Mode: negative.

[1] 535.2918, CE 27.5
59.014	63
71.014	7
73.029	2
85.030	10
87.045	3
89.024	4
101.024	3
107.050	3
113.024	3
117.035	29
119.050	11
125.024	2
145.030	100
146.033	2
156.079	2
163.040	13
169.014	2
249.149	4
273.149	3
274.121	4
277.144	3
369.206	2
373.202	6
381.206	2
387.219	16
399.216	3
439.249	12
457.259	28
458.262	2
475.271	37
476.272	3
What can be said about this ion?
Ion formula probably C29H43O9-. (p = 0.90).
Peak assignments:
- m/z 475.271 C27H39O7-
- m/z 457.259 C27H37O6-
- m/z 439.249 C27H35O5-
- m/z 387.219 C23H31O5-
- m/z 373.202 C22H29O5-
- m/z 163.040 C9H7O3-
- m/z 145.030 C9H5O2-
- m/z 119.050 C8H7O-
- m/z 117.035 C8H5O-
- m/z 85.030 C4H5O2-
- m/z 71.014 C3H3O2-
- m/z 59.014 C2H3O2-

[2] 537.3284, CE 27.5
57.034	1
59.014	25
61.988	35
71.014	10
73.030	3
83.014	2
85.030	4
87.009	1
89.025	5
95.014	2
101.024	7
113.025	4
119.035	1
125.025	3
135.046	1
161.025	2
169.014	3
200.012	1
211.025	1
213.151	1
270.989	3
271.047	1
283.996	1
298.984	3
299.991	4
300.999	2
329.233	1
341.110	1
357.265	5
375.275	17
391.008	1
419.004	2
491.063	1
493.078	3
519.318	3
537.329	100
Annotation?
Composition C26H49O11-; not identified further. (p = 1.00).
Peak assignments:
- m/z 537.329 C26H49O11- precursor
- m/z 519.318 C26H47O10-
- m/z 375.275 C20H39O6-
- m/z 357.265 C20H37O5-
- m/z 169.014 C7H5O5-
- m/z 161.025 C9H5O3-
- m/z 125.025 C6H5O3-
- m/z 119.035 C4H7O4-
- m/z 113.025 C5H5O3-
- m/z 101.024 C4H5O3-
- m/z 95.014 C5H3O2-
- m/z 89.025 C3H5O3-
- m/z 85.030 C4H5O2-
- m/z 83.014 C4H3O2-
- m/z 73.030 C3H5O2-
- m/z 71.014 C3H3O2-
- m/z 59.014 C2H3O2-

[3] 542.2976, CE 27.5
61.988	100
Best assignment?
Tentative formulas, best first: C27H44NO10- (score 0.86, explains 71%).

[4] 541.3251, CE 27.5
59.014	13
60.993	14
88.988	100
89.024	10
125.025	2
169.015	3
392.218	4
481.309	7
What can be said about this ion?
Tentative formulas, best first: C26H45N4O8- (score 0.09, explains 89%). Fragments with one fitting formula: 89.024 C3H5O3-, 59.014 C2H3O2-.

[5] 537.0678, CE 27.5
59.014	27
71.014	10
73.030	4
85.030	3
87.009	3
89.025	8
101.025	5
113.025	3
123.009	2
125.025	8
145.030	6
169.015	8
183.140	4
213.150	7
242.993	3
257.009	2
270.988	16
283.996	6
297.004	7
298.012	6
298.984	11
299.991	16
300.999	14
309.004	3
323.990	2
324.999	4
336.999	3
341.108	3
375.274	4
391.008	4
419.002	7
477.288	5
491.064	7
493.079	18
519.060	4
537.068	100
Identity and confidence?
Ion formula probably C26H17O13-. (p = 0.60).
Peak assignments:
- m/z 537.068 C26H17O13- precursor
- m/z 493.079 C25H17O11-
- m/z 491.064 C25H15O11-
- m/z 169.015 C7H5O5-
- m/z 145.030 C9H5O2-
- m/z 125.025 C6H5O3-
- m/z 113.025 C5H5O3-
- m/z 101.025 C4H5O3-
- m/z 89.025 C3H5O3-
- m/z 87.009 C3H3O3-
- m/z 85.030 C4H5O2-
- m/z 73.030 C3H5O2-
- m/z 71.014 C3H3O2-
- m/z 59.014 C2H3O2-

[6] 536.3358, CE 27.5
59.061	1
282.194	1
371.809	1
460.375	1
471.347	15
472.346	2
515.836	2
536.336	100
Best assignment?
Ion formula probably C26H51NO8P-.

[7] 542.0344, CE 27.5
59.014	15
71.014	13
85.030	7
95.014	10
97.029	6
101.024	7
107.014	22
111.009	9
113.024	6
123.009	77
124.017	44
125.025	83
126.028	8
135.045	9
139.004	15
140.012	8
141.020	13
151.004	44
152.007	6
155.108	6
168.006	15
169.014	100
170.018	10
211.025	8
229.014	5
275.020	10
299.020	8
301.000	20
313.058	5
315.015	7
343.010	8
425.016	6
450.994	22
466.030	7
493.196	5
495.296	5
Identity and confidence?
Tentative formulas, best first: C20H17NO15P- (score 0.35, explains 97%). Fragments with one fitting formula: 155.108 C9H15O2-, 141.020 C6H5O4-, 125.025 C6H5O3-, 113.024 C5H5O3-, 111.009 C5H3O3-, 101.024 C4H5O3-, 97.029 C5H5O2-, 95.014 C5H3O2-, 85.030 C4H5O2-, 71.014 C3H3O2-, 59.014 C2H3O2-.

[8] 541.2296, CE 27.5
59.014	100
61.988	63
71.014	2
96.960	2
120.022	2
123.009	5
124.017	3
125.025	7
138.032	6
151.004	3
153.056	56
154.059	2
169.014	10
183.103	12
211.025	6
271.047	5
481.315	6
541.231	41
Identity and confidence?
Fragments with one fitting formula: 153.056 C8H9O3-, 125.025 C6H5O3-, 59.014 C2H3O2-.

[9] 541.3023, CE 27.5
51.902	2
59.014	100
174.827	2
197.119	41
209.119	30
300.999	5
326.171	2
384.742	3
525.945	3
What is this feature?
Ion formula probably C28H45O10-. (p = 0.81).
Peak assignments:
- m/z 209.119 C12H17O3-
- m/z 197.119 C11H17O3-
- m/z 59.014 C2H3O2-

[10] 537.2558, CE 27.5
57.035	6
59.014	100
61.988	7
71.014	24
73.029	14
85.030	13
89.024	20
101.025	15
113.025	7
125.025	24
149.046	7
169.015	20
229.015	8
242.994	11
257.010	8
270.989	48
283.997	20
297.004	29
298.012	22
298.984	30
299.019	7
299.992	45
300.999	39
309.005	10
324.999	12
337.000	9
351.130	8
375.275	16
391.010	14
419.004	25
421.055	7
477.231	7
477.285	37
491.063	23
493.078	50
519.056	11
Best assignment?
Ion formula probably C24H41O13-.

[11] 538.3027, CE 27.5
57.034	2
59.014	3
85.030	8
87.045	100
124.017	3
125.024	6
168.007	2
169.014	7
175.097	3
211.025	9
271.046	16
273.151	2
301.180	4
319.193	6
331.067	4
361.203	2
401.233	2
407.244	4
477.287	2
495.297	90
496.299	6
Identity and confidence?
Ion formula probably C28H44NO9-. (p = 0.60).
Peak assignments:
- m/z 495.297 C27H43O8-
- m/z 407.244 C23H35O6-
- m/z 319.193 C19H27O4-
- m/z 271.046 C11H11O8-
- m/z 211.025 C9H7O6-
- m/z 169.014 C7H5O5-
- m/z 125.024 C6H5O3-
- m/z 87.045 C4H7O2-
- m/z 85.030 C4H5O2-

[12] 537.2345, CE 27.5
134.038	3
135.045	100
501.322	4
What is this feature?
Likely formula C27H38O11 ([M-H]-, ion C27H37O11-). (p = 0.84).
Peak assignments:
- m/z 135.045 C8H7O2-

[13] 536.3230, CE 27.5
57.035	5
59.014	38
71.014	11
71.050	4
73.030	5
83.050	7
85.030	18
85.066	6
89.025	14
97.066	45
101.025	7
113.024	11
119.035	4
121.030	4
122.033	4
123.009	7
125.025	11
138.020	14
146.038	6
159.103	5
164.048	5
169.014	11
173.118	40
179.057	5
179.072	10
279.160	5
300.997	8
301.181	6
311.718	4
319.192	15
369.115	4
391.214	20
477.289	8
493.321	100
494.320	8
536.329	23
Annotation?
Ion formula probably C29H46NO8-. (p = 0.67).
Peak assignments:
- m/z 536.329 C29H46NO8- precursor
- m/z 391.214 C22H31O6-
- m/z 319.192 C19H27O4-
- m/z 301.181 C19H25O3-
- m/z 279.160 C16H23O4-
- m/z 179.072 C10H11O3-
- m/z 179.057 C6H11O6-
- m/z 173.118 C9H17O3-
- m/z 169.014 C7H5O5-
- m/z 159.103 C8H15O3-
- m/z 138.020 C6H4NO3-
- m/z 125.025 C6H5O3-
- m/z 121.030 C7H5O2-
- m/z 113.024 C5H5O3-
- m/z 101.025 C4H5O3-
- m/z 97.066 C6H9O-
- m/z 89.025 C3H5O3-
- m/z 85.066 C5H9O-
- m/z 85.030 C4H5O2-
- m/z 83.050 C5H7O-
- m/z 73.030 C3H5O2-
- m/z 71.050 C4H7O-
- m/z 71.014 C3H3O2-
- m/z 59.014 C2H3O2-
- m/z 57.035 C3H5O-

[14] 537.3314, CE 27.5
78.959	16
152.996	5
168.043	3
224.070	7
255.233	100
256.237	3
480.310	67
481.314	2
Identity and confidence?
Likely formula C25H51N2O8P ([M-H]-, ion C25H50N2O8P-). Likely class: Glycerophospholipids. (p = 0.84).
Peak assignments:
- m/z 480.310 C23H47NO7P-
- m/z 255.233 C16H31O2-
- m/z 224.070 C7H15NO5P-
- m/z 152.996 C3H6O5P-
- m/z 78.959 O3P-
Candidates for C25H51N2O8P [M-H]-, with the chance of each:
- CCCCCCCCCCCCCCCC(=O)OCC(COP(=O)(O)OCCN(C)C)OC(=O)NC (in silico) 0.15
- not listed 0.85

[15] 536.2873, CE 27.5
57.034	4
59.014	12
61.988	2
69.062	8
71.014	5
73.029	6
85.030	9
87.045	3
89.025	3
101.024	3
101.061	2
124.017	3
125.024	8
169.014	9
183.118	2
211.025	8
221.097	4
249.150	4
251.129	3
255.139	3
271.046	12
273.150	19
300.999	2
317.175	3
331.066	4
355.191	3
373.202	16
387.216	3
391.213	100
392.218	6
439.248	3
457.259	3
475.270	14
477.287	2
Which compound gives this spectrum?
Ion formula probably C28H42NO9-. (p = 0.85).
Peak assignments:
- m/z 475.270 C27H39O7-
- m/z 391.213 C22H31O6-
- m/z 373.202 C22H29O5-
- m/z 273.150 C17H21O3-
- m/z 271.046 C11H11O8-
- m/z 249.150 C15H21O3-
- m/z 221.097 C16H13O-
- m/z 211.025 C9H7O6-
- m/z 169.014 C7H5O5-
- m/z 125.024 C6H5O3-
- m/z 85.030 C4H5O2-
- m/z 73.029 C3H5O2-
- m/z 71.014 C3H3O2-
- m/z 59.014 C2H3O2-

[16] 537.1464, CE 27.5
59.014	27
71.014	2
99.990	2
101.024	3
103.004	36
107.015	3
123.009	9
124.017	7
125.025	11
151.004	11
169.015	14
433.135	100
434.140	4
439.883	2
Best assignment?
Tentative formulas, best first: C21H29O16- (score 0.89, explains 87%). Under C21H29O16-: fragment formulas: 433.135 C18H25O12-, 169.015 C7H5O5-, 125.025 C6H5O3-, 103.004 C3H3O4-, 59.014 C2H3O2-.

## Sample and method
Organism listed for the study: Stachyurus yunnanensis
Acquired on: Q Exactive
Data set: Reference metabolome of Stachyurus yunnanensis, several tissues, redundant spectra removed
